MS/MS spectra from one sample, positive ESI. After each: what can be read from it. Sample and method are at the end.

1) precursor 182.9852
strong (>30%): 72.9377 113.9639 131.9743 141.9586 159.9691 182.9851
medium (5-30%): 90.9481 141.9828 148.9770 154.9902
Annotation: Reads as inorganic or metal-containing ion. RT = 20.1 min

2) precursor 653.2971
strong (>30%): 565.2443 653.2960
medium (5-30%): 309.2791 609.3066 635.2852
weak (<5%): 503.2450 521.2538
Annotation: Ion formula probably C37H41N4O7+. The call may need more than this one scan. RT = 20.2 min.
Peaks: 653.2960 C37H41N4O7+ precursor | 635.2852 C37H39N4O6+ | 609.3066 C36H41N4O5+ | 565.2443 C33H33N4O5+ | 503.2450 C32H31N4O2+

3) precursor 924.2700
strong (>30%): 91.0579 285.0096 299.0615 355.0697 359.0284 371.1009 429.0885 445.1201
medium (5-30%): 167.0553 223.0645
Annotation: Reads as siloxane background ion. RT = 20.3 min

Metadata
Organism: Solanum
Mass spectrometer: Q Exactive Plus
Study design: Herbarium leaf specimens from 15 Solanum species were profiled by untargeted LC-MS/MS. The design is a survey of species chemistry, with no treatment groups.
Preparation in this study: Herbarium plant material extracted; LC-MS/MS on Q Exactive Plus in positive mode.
Run details: method: positive mode, Q Exactive Plus; material: herbarium plant specimen
Dataset: RFA Herbarium Solanum samples 2018
Accession: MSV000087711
